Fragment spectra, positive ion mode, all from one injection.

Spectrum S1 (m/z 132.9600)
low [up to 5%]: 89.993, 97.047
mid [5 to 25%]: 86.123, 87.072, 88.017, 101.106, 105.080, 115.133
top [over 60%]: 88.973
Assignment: Likely inorganic or metal-containing ion. This scan alone may not settle the call. Elutes at 8.0 min.

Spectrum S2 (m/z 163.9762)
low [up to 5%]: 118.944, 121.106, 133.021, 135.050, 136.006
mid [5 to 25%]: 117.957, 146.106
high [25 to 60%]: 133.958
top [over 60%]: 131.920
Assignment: Likely inorganic or metal-containing ion. This scan alone may not settle the call. Elutes at 8.0 min.

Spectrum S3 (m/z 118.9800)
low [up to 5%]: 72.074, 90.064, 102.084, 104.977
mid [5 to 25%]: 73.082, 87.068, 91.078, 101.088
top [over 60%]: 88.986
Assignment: Likely inorganic or metal-containing ion. This scan alone may not settle the call. Elutes at 7.9 min.

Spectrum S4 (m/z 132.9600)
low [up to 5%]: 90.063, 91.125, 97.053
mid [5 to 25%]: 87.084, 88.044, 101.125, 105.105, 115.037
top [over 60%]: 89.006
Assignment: Likely inorganic or metal-containing ion. This scan alone may not settle the call. Elutes at 7.9 min.

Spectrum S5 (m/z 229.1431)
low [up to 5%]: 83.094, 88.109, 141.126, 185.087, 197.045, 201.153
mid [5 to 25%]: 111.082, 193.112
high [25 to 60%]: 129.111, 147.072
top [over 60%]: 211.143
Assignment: Ion formula probably C12H21O4+. This scan alone may not settle the call. Some main peaks are unassigned, so the spectrum may be mixed. Elutes at 7.9 min.

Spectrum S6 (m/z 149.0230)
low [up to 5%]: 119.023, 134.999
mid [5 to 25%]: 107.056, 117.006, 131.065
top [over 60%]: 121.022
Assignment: Ion formula probably C8H5O3+. This scan alone may not settle the call. Some main peaks are unassigned, so the spectrum may be mixed. Elutes at 7.9 min.

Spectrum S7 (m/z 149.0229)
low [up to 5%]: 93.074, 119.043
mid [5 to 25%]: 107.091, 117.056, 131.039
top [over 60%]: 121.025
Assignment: Ion formula probably C8H5O3+. This scan alone may not settle the call. Elutes at 8.0 min.

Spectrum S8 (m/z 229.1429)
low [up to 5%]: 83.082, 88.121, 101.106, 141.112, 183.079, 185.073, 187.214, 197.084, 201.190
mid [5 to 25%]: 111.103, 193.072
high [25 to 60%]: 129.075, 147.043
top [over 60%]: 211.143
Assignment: Ion formula probably C12H21O4+. This scan alone may not settle the call. Some main peaks are unassigned, so the spectrum may be mixed. Elutes at 8.0 min.

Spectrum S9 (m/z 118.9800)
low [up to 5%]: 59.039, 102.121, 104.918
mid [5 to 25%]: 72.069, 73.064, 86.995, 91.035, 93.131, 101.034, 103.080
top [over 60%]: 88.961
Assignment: Likely inorganic or metal-containing ion. This scan alone may not settle the call. Elutes at 8.0 min.

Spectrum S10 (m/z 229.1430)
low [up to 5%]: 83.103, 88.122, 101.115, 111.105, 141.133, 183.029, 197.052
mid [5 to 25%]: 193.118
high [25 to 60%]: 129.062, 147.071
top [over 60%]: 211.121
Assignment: Ion formula probably C12H21O4+. This scan alone may not settle the call. Some main peaks are unassigned, so the spectrum may be mixed. Elutes at 8.0 min.

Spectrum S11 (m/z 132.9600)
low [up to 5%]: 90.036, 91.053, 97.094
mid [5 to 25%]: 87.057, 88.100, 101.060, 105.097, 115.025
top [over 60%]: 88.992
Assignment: Likely inorganic or metal-containing ion. This scan alone may not settle the call. Elutes at 8.0 min.

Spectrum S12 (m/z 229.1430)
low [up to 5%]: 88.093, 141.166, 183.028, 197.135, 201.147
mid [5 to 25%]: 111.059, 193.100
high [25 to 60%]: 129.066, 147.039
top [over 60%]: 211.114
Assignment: Ion formula probably C12H21O4+. This scan alone may not settle the call. Some main peaks are unassigned, so the spectrum may be mixed. Elutes at 7.9 min.

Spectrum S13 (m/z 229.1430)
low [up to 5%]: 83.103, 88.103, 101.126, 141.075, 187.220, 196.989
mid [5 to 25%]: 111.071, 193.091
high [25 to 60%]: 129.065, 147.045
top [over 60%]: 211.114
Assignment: Ion formula probably C12H21O4+. This scan alone may not settle the call. Some main peaks are unassigned, so the spectrum may be mixed. Elutes at 8.0 min.

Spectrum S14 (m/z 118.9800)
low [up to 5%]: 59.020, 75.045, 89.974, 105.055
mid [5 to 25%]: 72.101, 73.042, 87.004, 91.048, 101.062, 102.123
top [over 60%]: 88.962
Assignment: Likely inorganic or metal-containing ion. This scan alone may not settle the call. Elutes at 7.9 min.

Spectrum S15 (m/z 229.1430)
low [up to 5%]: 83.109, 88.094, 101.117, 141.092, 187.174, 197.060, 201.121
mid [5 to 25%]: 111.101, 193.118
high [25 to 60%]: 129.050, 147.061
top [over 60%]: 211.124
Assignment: The ion is C12H21O4+. This scan alone may not settle the call. Some main peaks are unassigned, so the spectrum may be mixed. Elutes at 7.9 min.

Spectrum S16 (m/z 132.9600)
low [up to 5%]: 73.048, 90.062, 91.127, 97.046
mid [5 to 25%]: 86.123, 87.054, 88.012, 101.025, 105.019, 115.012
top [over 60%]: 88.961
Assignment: Likely inorganic or metal-containing ion. This scan alone may not settle the call. Elutes at 8.0 min.

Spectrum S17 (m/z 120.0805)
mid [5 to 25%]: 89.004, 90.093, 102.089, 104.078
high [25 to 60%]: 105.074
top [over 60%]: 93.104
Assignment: The ion is C8H10N+. This scan alone may not settle the call. Some main peaks are unassigned, so the spectrum may be mixed. Elutes at 8.0 min.

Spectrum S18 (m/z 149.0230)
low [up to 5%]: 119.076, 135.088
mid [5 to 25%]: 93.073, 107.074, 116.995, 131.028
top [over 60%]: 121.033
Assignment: Ion formula probably C8H5O3+. This scan alone may not settle the call. Some main peaks are unassigned, so the spectrum may be mixed. Elutes at 8.0 min.

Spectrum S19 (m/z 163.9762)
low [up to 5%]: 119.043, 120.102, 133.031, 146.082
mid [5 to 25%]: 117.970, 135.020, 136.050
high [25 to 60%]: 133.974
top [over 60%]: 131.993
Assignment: Likely inorganic or metal-containing ion. This scan alone may not settle the call. Elutes at 8.0 min.

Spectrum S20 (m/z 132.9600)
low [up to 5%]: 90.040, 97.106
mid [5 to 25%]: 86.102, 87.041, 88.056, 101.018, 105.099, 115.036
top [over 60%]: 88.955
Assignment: Likely inorganic or metal-containing ion. This scan alone may not settle the call. Elutes at 8.0 min.

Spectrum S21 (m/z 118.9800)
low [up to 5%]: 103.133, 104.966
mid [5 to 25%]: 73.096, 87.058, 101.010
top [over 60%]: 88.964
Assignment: Likely inorganic or metal-containing ion. This scan alone may not settle the call. Elutes at 8.0 min.

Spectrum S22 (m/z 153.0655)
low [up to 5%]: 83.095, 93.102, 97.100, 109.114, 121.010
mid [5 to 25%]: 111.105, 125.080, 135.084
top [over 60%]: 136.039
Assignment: Tentatively N1-Methyl-4-pyridone-3-carboxamide, Cn1ccc(=O)c(C(N)=O)c1 or a related isomer (C7H8N2O2, [M+H]+). Elutes at 7.9 min.
Possible structures for C7H8N2O2 [M+H]+ (probability): N1-Methyl-4-pyridone-3-carboxamide, Cn1ccc(=O)c(C(N)=O)c1, p=0.44; something else, p=0.56
Assigned peaks: 136.039 C7H6NO2+ (loss of NH3)

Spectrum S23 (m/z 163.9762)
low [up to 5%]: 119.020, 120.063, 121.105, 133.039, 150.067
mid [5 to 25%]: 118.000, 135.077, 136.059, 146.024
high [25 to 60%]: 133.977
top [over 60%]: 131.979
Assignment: Likely inorganic or metal-containing ion. This scan alone may not settle the call. Elutes at 7.9 min.

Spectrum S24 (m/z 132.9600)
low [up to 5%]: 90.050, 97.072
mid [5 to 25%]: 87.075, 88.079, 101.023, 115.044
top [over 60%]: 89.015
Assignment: Likely inorganic or metal-containing ion. This scan alone may not settle the call. Elutes at 7.9 min.

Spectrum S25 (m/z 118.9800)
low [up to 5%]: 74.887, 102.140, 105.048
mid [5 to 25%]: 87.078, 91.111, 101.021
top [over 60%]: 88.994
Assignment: Likely inorganic or metal-containing ion. This scan alone may not settle the call. Elutes at 7.9 min.

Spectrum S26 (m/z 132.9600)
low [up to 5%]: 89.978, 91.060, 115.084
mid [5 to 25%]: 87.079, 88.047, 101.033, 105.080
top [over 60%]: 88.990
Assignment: Likely inorganic or metal-containing ion. This scan alone may not settle the call. Elutes at 7.9 min.

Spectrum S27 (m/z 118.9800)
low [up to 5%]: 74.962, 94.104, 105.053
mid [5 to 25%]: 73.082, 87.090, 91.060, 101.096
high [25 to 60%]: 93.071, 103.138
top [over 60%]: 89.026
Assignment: Likely inorganic or metal-containing ion. This scan alone may not settle the call. Elutes at 8.0 min.

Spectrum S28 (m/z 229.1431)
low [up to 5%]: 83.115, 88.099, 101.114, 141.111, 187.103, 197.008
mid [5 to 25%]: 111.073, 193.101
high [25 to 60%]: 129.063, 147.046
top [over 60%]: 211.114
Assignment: Ion formula probably C12H21O4+. This scan alone may not settle the call. Some main peaks are unassigned, so the spectrum may be mixed. Elutes at 8.0 min.

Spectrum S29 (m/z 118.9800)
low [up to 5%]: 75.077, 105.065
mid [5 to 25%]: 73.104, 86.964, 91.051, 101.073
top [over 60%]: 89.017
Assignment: Likely inorganic or metal-containing ion. This scan alone may not settle the call. Elutes at 8.0 min.

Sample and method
Sample origin: Homo sapiens
Mass spectrometer: LTQ Orbitrap Velos (Thermo Scientific)
Preparation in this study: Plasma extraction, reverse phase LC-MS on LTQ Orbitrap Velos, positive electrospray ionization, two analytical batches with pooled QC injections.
Run details: material: maternal plasma
Data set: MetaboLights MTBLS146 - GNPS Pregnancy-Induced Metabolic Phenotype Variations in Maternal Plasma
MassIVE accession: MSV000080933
